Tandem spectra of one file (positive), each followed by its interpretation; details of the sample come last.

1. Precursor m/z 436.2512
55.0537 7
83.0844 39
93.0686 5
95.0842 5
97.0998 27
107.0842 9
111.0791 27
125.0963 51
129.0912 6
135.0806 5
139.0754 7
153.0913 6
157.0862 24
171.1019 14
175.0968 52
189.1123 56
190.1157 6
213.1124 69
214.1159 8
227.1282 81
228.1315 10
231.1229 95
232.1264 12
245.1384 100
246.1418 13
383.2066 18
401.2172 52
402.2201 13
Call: Best ion formula, uncertain: C20H38NO9+. RT = 2.9 min.
Peak assignments: 55.0537: C4H7+; 125.0963: C8H13O+; 129.0912: C7H13O2+; 135.0806: C9H11O+; 139.0754: C8H11O2+; 153.0913: C9H13O2+; 157.0862: C8H13O3+; 171.1019: C9H15O3+; 175.0968: C8H15O4+; 189.1123: C9H17O4+; 213.1124: C11H17O4+; 227.1282: C12H19O4+; 231.1229: C11H19O5+; 245.1384: C12H21O5+; 383.2066: C20H31O7+ (2 H2O + NH3 lost); 401.2172: C20H33O8+ (H2O + NH3 lost)

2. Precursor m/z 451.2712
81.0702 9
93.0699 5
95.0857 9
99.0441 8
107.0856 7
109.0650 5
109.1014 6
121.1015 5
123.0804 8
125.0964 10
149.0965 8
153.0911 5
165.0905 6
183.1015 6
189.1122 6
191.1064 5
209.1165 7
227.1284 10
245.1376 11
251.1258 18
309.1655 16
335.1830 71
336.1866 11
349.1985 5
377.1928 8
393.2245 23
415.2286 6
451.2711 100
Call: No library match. Formula: undetermined. By mass alone: 121.1015 C9H13+, 109.1014 C8H13+, 107.0856 C8H11+, 95.0857 C7H11+, 93.0699 C7H9+, 81.0702 C6H9+. RT = 2.9 min

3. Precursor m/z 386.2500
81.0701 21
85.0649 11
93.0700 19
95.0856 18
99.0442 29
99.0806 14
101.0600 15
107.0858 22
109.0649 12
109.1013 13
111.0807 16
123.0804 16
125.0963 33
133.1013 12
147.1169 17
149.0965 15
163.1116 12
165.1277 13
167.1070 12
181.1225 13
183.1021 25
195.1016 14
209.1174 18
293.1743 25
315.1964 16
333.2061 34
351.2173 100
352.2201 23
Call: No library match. Formula: undetermined. By mass alone: 147.1169 C11H15+, 133.1013 C10H13+, 109.1013 C8H13+, 107.0858 C8H11+, 95.0856 C7H11+, 93.0700 C7H9+, 81.0701 C6H9+. RT = 2.9 min

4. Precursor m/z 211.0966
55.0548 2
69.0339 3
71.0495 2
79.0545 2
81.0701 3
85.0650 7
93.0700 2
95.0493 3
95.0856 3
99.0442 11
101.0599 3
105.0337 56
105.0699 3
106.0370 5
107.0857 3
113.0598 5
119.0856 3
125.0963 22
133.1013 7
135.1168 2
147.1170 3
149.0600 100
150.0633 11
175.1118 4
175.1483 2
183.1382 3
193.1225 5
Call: Tentatively 2-(2-Hydroxyethoxy)ethyl benzoate, O=C(OCCOCCO)c1ccccc1 or a related isomer (C11H14O4, [M+H]+). Class: Benzene and substituted derivatives. Confidence 0.52. RT = 2.9 min.
Ranked candidates for C11H14O4 [M+H]+: 42% 2-(2-Hydroxyethoxy)ethyl benzoate, O=C(OCCOCCO)c1ccccc1; 58% not listed
Peak assignments: 85.0650: C5H9O+; 99.0442: C5H7O2+; 105.0337: C7H5O+; 113.0598: C6H9O2+ (C5H6O2 lost); 125.0963: C8H13O+ (C3H2O3 lost); 133.1013: C10H13+ (CH2O4 lost); 149.0600: C9H9O2+ (C2H6O2 lost)

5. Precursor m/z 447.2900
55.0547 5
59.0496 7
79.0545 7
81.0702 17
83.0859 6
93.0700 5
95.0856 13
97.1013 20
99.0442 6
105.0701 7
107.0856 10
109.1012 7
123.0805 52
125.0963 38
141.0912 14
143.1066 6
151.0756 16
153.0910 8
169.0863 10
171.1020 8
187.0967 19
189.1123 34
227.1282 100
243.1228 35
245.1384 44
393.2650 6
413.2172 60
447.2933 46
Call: Tentatively PPG (7), CC(O)COC(C)COC(C)COC(C)COC(C)COC(C)COC(C)CO or a related isomer (C21H44O8, [M+Na]+). This ion alone may not settle the call. Confidence 0.54. RT = 2.9 min.
Peak assignments: 55.0547: C4H7+; 59.0496: C3H7O+; 79.0545: C6H7+; 81.0702: C6H9+; 83.0859: C6H11+; 93.0700: C7H9+; 95.0856: C7H11+; 97.1013: C7H13+; 99.0442: C5H7O2+; 105.0701: C8H9+; 107.0856: C8H11+; 109.1012: C8H13+; 123.0805: C8H11O+; 125.0963: C8H13O+; 141.0912: C8H13O2+; 143.1066: C8H15O2+; 151.0756: C9H11O2+; 153.0910: C9H13O2+; 169.0863: C9H13O3+; 171.1020: C9H15O3+; 187.0967: C9H15O4+; 189.1123: C9H17O4+; 227.1282: C12H19O4+; 243.1228: C12H19O5+; 245.1384: C12H21O5+; 447.2933: precursor

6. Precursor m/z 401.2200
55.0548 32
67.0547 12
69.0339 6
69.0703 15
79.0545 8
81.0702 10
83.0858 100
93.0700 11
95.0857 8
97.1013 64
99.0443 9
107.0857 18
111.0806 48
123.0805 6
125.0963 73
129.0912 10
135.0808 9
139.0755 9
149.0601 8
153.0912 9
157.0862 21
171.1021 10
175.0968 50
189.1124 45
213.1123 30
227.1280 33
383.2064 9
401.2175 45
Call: Best ion formula, uncertain: C20H33O8+. Confidence 0.70. RT = 2.9 min.
Peak assignments: 55.0548: C4H7+; 67.0547: C5H7+; 69.0339: C4H5O+; 69.0703: C5H9+; 79.0545: C6H7+; 81.0702: C6H9+; 83.0858: C6H11+; 93.0700: C7H9+; 95.0857: C7H11+; 97.1013: C7H13+; 99.0443: C5H7O2+; 107.0857: C8H11+; 111.0806: C7H11O+; 123.0805: C8H11O+; 125.0963: C8H13O+; 129.0912: C7H13O2+; 135.0808: C9H11O+; 139.0755: C8H11O2+; 149.0601: C9H9O2+; 153.0912: C9H13O2+; 157.0862: C8H13O3+; 171.1021: C9H15O3+; 175.0968: C8H15O4+; 189.1124: C9H17O4+; 213.1123: C11H17O4+; 227.1280: C12H19O4+; 383.2064: C20H31O7+ (H2O lost); 401.2175: precursor

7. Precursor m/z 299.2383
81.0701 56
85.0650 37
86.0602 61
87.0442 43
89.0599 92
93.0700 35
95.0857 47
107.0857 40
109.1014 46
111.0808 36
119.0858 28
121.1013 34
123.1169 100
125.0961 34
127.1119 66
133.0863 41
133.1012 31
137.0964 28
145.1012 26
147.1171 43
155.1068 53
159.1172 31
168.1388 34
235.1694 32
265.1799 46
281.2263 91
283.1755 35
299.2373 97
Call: Best ion formula, uncertain: C21H31O+. Confidence 0.77. RT = 2.9 min.
Peak assignments: 81.0701: C6H9+; 85.0650: C5H9O+; 93.0700: C7H9+; 95.0857: C7H11+; 107.0857: C8H11+; 109.1014: C8H13+; 111.0808: C7H11O+; 119.0858: C9H11+; 121.1013: C9H13+; 123.1169: C9H15+; 125.0961: C8H13O+; 127.1119: C8H15O+; 133.1012: C10H13+; 137.0964: C9H13O+; 145.1012: C11H13+; 147.1171: C11H15+; 159.1172: C12H15+; 281.2263: C21H29+ (H2O lost); 299.2373: precursor

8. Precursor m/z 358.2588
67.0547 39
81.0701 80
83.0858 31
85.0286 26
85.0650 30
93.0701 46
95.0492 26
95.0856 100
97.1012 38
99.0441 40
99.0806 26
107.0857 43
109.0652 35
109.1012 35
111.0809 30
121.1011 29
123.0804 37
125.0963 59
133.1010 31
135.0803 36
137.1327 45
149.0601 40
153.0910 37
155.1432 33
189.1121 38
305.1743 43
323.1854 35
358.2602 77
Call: Best ion formula, uncertain: C19H36NO5+. Confidence 0.74. RT = 2.9 min.
Peak assignments: 67.0547: C5H7+; 81.0701: C6H9+; 83.0858: C6H11+; 85.0286: C4H5O2+; 85.0650: C5H9O+; 93.0701: C7H9+; 95.0492: C6H7O+; 95.0856: C7H11+; 97.1012: C7H13+; 99.0441: C5H7O2+; 99.0806: C6H11O+; 107.0857: C8H11+; 109.0652: C7H9O+; 109.1012: C8H13+; 111.0809: C7H11O+; 121.1011: C9H13+; 123.0804: C8H11O+; 125.0963: C8H13O+; 133.1010: C10H13+; 135.0803: C9H11O+; 137.1327: C10H17+; 149.0601: C9H9O2+; 153.0910: C9H13O2+; 155.1432: C10H19O+; 189.1121: C9H17O4+; 358.2602: precursor

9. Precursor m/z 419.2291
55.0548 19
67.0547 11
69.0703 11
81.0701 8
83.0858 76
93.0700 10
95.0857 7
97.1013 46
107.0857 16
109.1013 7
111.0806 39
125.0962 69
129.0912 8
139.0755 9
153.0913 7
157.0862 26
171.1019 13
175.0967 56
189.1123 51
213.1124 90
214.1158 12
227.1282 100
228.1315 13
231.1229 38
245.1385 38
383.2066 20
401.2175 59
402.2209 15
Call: Best ion formula, uncertain: C20H35O9+. RT = 2.9 min.
Peak assignments: 55.0548: C4H7+; 67.0547: C5H7+; 69.0703: C5H9+; 81.0701: C6H9+; 83.0858: C6H11+; 93.0700: C7H9+; 95.0857: C7H11+; 97.1013: C7H13+; 107.0857: C8H11+; 109.1013: C8H13+; 111.0806: C7H11O+; 125.0962: C8H13O+; 129.0912: C7H13O2+; 139.0755: C8H11O2+; 153.0913: C9H13O2+; 157.0862: C8H13O3+; 171.1019: C9H15O3+; 175.0967: C8H15O4+; 189.1123: C9H17O4+; 213.1124: C11H17O4+; 227.1282: C12H19O4+; 231.1229: C11H19O5+; 245.1385: C12H21O5+; 383.2066: C20H31O7+ (2 H2O lost); 401.2175: C20H33O8+ (H2O lost)

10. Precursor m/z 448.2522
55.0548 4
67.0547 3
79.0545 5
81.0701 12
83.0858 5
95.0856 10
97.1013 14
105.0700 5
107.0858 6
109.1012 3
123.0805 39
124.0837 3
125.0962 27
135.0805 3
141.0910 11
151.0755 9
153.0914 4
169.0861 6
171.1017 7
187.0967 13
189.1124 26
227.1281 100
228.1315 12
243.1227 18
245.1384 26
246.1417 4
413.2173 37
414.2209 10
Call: Best ion formula, uncertain: C21H38NO9+. RT = 2.9 min.
Peak assignments: 79.0545: C6H7+; 81.0701: C6H9+; 83.0858: C6H11+; 95.0856: C7H11+; 97.1013: C7H13+; 105.0700: C8H9+; 107.0858: C8H11+; 123.0805: C8H11O+; 125.0962: C8H13O+; 141.0910: C8H13O2+; 151.0755: C9H11O2+; 153.0914: C9H13O2+; 169.0861: C9H13O3+; 171.1017: C9H15O3+; 187.0967: C9H15O4+; 189.1124: C9H17O4+; 227.1281: C12H19O4+; 243.1227: C12H19O5+; 245.1384: C12H21O5+; 413.2173: C21H33O8+ (H2O + NH3 lost)

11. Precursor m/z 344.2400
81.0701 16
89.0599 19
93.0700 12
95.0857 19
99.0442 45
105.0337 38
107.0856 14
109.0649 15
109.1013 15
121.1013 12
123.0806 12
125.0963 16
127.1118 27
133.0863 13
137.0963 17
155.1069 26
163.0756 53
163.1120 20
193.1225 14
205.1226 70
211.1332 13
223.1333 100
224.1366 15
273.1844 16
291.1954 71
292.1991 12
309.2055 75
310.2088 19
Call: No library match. Formula: undetermined. By mass alone: 121.1013 C9H13+, 109.1013 C8H13+, 107.0856 C8H11+, 95.0857 C7H11+, 93.0700 C7H9+, 89.0599 C4H9O2+, 81.0701 C6H9+. Possible markers: 89.0599 (polyethylene glycol unit). RT = 2.9 min

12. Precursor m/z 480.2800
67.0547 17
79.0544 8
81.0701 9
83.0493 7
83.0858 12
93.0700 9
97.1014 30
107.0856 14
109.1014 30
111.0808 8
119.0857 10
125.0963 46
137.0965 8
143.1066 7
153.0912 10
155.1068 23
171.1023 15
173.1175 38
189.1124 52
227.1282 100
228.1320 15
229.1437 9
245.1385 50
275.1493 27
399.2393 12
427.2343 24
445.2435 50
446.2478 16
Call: Best ion formula, uncertain: C22H42NO10+. RT = 2.9 min.
Peak assignments: 67.0547: C5H7+; 79.0544: C6H7+; 81.0701: C6H9+; 83.0493: C5H7O+; 83.0858: C6H11+; 93.0700: C7H9+; 97.1014: C7H13+; 107.0856: C8H11+; 109.1014: C8H13+; 111.0808: C7H11O+; 119.0857: C9H11+; 125.0963: C8H13O+; 137.0965: C9H13O+; 143.1066: C8H15O2+; 153.0912: C9H13O2+; 155.1068: C9H15O2+; 171.1023: C9H15O3+; 173.1175: C9H17O3+; 189.1124: C9H17O4+; 227.1282: C12H19O4+; 229.1437: C12H21O4+; 245.1385: C12H21O5+; 275.1493: C13H23O6+; 399.2393: C21H35O7+ (CH7NO3 lost); 427.2343: C22H35O8+ (2 H2O + NH3 lost); 445.2435: C22H37O9+ (H2O + NH3 lost)

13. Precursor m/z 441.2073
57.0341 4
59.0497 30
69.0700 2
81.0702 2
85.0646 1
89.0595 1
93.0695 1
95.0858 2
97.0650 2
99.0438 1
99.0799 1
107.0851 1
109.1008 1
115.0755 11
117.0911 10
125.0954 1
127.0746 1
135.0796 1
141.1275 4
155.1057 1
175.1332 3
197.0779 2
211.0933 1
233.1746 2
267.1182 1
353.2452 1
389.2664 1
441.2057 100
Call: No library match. Formula candidates: C17H33N2O11+, score 0.27. By mass alone: 95.0858 C7H11+, 81.0702 C6H9+, 59.0497 C3H7O+, 57.0341 C3H5O+. RT = 3.0 min

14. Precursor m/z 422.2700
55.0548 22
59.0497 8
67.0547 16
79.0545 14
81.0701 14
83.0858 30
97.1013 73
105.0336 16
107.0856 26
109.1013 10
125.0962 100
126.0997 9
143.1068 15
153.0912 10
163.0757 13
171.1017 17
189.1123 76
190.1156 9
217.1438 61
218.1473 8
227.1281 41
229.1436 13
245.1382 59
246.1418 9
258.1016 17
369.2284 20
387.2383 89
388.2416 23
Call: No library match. Formula: undetermined. By mass alone: 109.1013 C8H13+, 107.0856 C8H11+, 97.1013 C7H13+, 83.0858 C6H11+, 81.0701 C6H9+, 79.0545 C6H7+, 67.0547 C5H7+, 59.0497 C3H7O+, 55.0548 C4H7+. RT = 3.0 min

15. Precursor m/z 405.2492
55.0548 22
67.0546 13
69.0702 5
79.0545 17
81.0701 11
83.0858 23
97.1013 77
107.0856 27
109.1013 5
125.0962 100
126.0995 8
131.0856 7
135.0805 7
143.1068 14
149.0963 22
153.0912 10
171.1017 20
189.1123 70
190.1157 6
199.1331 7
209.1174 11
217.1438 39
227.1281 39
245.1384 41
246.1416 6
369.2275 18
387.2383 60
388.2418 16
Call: Best ion formula, uncertain: C20H37O8+. RT = 3.0 min.
Peak assignments: 55.0548: C4H7+; 67.0546: C5H7+; 69.0702: C5H9+; 79.0545: C6H7+; 81.0701: C6H9+; 83.0858: C6H11+; 97.1013: C7H13+; 107.0856: C8H11+; 109.1013: C8H13+; 125.0962: C8H13O+; 131.0856: C10H11+; 135.0805: C9H11O+; 143.1068: C8H15O2+; 149.0963: C10H13O+; 153.0912: C9H13O2+; 171.1017: C9H15O3+; 189.1123: C9H17O4+; 199.1331: C11H19O3+; 209.1174: C12H17O3+; 217.1438: C11H21O4+; 227.1281: C12H19O4+; 245.1384: C12H21O5+; 369.2275: C20H33O6+ (2 H2O lost); 387.2383: C20H35O7+ (H2O lost)

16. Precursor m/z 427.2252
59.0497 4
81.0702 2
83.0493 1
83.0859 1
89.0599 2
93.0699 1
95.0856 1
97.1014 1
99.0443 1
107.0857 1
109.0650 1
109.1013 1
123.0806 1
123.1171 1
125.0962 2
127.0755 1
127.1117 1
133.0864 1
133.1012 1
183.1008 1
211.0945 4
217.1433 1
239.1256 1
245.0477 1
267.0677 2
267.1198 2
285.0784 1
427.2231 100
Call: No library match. Formula: undetermined. By mass alone: 133.1012 C10H13+, 123.1171 C9H15+, 109.1013 C8H13+, 107.0857 C8H11+, 97.1014 C7H13+, 95.0856 C7H11+, 93.0699 C7H9+, 89.0599 C4H9O2+, 83.0859 C6H11+, 81.0702 C6H9+, 59.0497 C3H7O+. Possible markers: 89.0599 (polyethylene glycol unit). RT = 3.0 min

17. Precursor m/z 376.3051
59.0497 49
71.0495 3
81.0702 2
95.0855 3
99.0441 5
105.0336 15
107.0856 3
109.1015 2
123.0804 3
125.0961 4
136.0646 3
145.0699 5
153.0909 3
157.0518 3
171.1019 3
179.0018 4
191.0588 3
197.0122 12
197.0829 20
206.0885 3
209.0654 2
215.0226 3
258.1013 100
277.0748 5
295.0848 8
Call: Best ion formula, uncertain: C20H42NO5+. This scan alone may not settle the call. Much of the strong signal is not assigned to this ion. RT = 3.0 min

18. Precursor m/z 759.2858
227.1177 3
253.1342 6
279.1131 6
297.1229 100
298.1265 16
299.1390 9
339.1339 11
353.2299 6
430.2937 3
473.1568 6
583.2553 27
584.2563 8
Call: Likely formula C39H42N4O12 ([M+H]+, ion C39H43N4O12+). Confidence 0.88. RT = 3.0 min.
Peak assignments: 253.1342: C16H17N2O+; 279.1131: C17H15N2O2+; 297.1229: C17H17N2O3+; 299.1390: C17H19N2O3+; 339.1339: C19H19N2O4+; 473.1568: C23H25N2O9+

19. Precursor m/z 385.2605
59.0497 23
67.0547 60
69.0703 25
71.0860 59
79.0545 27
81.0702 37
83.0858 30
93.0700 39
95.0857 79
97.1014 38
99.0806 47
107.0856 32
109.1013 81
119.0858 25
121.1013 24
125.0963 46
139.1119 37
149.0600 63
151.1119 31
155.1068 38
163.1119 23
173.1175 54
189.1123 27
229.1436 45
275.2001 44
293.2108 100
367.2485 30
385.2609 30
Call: Best ion formula, uncertain: C21H37O6+. Confidence 0.56. RT = 3.0 min.
Peak assignments: 59.0497: C3H7O+; 67.0547: C5H7+; 69.0703: C5H9+; 71.0860: C5H11+; 79.0545: C6H7+; 81.0702: C6H9+; 83.0858: C6H11+; 93.0700: C7H9+; 95.0857: C7H11+; 97.1014: C7H13+; 99.0806: C6H11O+; 107.0856: C8H11+; 109.1013: C8H13+; 119.0858: C9H11+; 121.1013: C9H13+; 125.0963: C8H13O+; 139.1119: C9H15O+; 149.0600: C9H9O2+; 151.1119: C10H15O+; 155.1068: C9H15O2+; 163.1119: C11H15O+; 173.1175: C9H17O3+; 189.1123: C9H17O4+; 229.1436: C12H21O4+; 275.2001: C18H27O2+; 293.2108: C18H29O3+ (C3H8O3 lost); 367.2485: C21H35O5+ (H2O lost); 385.2609: precursor

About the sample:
Species: Homo sapiens
Instrument: Q Exactive
Sample: extract: ethanol-water (9:1); material: feces; time: day 8; method: C18 reverse phase, positive ESI, Q Exactive
Accession: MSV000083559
